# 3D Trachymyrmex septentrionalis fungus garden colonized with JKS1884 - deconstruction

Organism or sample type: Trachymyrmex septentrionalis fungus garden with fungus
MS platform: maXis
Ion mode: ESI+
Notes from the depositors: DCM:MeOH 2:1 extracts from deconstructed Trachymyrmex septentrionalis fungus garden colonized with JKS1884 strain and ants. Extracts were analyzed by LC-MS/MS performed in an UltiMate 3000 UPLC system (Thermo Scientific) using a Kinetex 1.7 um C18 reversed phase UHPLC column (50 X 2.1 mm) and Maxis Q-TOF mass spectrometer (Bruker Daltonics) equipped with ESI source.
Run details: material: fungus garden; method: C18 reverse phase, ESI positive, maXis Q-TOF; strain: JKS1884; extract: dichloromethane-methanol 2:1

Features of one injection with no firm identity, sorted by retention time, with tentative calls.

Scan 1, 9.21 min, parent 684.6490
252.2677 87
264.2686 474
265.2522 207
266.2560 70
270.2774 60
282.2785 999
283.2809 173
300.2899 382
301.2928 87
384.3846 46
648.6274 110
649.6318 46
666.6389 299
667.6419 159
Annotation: A weak lead: Cer 42:0;O4, C42H85NO5, [M+H]+.
Assigned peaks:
- m/z 252.2677 C17H34N+
- m/z 264.2686 C18H34N+
- m/z 265.2522 C18H33O+
- m/z 282.2785 C18H36NO+
- m/z 300.2899 C18H38NO2+
- m/z 384.3846 C24H50NO2+
- m/z 648.6274 C42H82NO3+ loss of 2 H2O
- m/z 666.6389 C42H84NO4+ loss of H2O

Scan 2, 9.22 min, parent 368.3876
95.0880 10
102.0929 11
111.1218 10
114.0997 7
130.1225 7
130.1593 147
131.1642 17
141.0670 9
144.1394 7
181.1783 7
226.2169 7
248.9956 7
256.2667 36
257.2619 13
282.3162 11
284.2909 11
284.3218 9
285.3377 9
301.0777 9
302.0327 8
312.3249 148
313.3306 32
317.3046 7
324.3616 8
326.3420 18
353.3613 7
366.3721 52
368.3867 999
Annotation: Precursor loses C3H6 to 326.3420, C4H8 to 312.3249. Ranked ion formulas (unconfirmed): C24H50NO+, score 0.71. Top candidate: [M+H]+ of C24H49NO. If C24H50NO+: assigned ions: 326.3420 C21H44NO+, 324.3616 C22H46N+, 312.3249 C20H42NO+, 282.3162 C19H40N+, 226.2169 C14H28NO+, 144.1394 C8H18NO+, 130.1593 C8H20N+, 130.1225 C7H16NO+. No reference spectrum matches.

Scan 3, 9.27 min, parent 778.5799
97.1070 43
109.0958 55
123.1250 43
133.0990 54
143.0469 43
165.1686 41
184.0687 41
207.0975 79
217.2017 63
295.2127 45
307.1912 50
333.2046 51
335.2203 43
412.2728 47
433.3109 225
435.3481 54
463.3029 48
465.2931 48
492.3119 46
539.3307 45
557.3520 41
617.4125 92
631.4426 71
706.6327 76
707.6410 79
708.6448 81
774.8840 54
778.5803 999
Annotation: Tentative composition C43H81NNaO9+. This scan alone may not settle the call.

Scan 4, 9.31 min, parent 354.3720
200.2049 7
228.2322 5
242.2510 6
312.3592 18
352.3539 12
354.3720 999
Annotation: The ion is C23H48NO+. This scan alone may not settle the call.

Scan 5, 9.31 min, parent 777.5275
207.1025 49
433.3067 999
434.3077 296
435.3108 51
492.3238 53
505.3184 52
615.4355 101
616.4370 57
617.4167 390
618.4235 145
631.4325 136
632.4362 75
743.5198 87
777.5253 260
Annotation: Tentative composition C43H78KO9+. This ion alone may not settle the call.
Assigned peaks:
- m/z 207.1025 C12H15O3+
- m/z 433.3067 C25H46KO3+
- m/z 617.4167 C35H62KO6+ loss of C8H16O3
- m/z 618.4235 C35H63KO6+•
- m/z 631.4325 C36H64KO6+ loss of C7H14O3
- m/z 777.5253 C43H78KO9+ (precursor)

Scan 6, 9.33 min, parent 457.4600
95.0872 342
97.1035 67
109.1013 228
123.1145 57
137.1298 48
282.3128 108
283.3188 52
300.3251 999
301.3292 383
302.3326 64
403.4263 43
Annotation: Tentative composition C29H61O3+. This scan alone may not settle the call. Some main peaks are unassigned, so the spectrum may be mixed.

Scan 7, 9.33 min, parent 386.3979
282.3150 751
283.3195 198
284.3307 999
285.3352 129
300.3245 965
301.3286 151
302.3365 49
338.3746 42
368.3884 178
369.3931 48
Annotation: Tentative composition C24H52NO2+. This ion alone may not settle the call.
Assigned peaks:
- m/z 282.3150 C19H40N+ loss of C5H12O2
- m/z 284.3307 C19H42N+ loss of C5H10O2
- m/z 368.3884 C24H50NO+ loss of H2O

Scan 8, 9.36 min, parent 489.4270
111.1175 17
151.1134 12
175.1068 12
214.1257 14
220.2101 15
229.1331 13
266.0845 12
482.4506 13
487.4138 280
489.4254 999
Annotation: Tentative composition C30H58NaO3+. This ion alone may not settle the call.

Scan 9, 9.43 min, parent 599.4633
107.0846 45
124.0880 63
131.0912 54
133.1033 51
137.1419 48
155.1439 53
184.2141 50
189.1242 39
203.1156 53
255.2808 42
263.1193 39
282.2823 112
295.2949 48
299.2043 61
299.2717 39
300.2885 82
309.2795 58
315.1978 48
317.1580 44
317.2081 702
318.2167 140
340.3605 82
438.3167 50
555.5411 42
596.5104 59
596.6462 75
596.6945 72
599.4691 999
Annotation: Tentative composition C38H63O5+. This scan alone may not settle the call.

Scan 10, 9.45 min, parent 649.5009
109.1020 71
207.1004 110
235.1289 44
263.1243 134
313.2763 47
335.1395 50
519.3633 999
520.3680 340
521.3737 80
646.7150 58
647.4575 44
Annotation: Tentative composition C37H70NaO7+. This scan alone may not settle the call.

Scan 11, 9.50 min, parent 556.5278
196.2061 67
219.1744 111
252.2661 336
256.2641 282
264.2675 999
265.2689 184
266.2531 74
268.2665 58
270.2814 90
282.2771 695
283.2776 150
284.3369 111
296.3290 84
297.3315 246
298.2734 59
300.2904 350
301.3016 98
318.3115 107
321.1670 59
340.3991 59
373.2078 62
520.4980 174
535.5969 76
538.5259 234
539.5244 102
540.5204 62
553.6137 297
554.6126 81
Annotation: Tentative composition C34H70NO4+.

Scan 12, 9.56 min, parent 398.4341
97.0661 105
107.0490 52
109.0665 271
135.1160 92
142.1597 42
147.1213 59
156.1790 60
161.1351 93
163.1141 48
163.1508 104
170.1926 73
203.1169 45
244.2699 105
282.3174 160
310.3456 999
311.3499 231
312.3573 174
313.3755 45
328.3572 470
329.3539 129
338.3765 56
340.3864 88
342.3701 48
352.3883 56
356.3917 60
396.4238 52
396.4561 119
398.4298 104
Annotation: Tentative composition C26H56NO+. This scan alone may not settle the call.

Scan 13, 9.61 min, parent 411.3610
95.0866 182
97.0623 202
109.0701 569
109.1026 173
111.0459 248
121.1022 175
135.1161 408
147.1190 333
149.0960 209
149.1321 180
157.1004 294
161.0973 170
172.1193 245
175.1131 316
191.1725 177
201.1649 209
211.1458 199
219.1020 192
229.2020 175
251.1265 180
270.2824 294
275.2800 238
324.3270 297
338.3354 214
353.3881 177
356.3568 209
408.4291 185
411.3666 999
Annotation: The ion is C29H47O+. This scan alone may not settle the call.

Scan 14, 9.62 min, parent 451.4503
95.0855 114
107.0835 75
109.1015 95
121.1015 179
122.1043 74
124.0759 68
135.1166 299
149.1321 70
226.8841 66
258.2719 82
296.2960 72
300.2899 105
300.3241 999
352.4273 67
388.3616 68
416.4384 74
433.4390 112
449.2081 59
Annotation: Tentative composition C30H59O2+. This scan alone may not settle the call. Some main peaks are unassigned, so the spectrum may be mixed.

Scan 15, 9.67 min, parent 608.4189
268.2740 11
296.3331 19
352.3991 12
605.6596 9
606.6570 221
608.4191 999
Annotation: Tentative composition C36H60NNaO3P+. This ion alone may not settle the call.

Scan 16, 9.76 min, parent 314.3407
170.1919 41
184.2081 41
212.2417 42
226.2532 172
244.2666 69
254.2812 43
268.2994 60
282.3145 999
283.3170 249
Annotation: Precursor loses CH4O to 282.3145. Ranked ion formulas (unconfirmed): C20H44NO+, score 0.60. Top candidate: [M+H]+ of C20H43NO. If C20H44NO+: main product ions: 282.3145 C19H40N+, 268.2994 C18H38N+, 226.2532 C15H32N+. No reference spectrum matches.

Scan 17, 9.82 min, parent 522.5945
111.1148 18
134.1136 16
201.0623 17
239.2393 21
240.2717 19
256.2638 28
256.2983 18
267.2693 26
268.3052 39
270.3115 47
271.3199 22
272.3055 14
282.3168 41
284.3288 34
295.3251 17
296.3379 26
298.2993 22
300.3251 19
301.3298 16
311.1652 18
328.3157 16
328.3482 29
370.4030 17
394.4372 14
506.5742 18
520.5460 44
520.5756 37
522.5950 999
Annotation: The ion is C36H76N+. This scan alone may not settle the call.

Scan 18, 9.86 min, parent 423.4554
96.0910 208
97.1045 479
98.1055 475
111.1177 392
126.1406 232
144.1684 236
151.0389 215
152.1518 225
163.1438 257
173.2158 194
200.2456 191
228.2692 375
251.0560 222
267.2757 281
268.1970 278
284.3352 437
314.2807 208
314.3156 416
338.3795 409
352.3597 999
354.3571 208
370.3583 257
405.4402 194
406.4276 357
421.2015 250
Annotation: Low-mass fragments fit 163.1438 C7H19N2O2+, 111.1177 C8H15+. Formula: undetermined. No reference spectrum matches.

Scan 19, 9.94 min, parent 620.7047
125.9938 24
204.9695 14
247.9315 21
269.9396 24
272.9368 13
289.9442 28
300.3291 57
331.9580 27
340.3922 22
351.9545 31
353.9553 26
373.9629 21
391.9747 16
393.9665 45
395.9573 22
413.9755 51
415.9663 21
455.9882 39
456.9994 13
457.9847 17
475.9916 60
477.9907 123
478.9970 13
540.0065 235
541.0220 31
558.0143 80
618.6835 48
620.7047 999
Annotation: Likely inorganic or metal-containing ion.
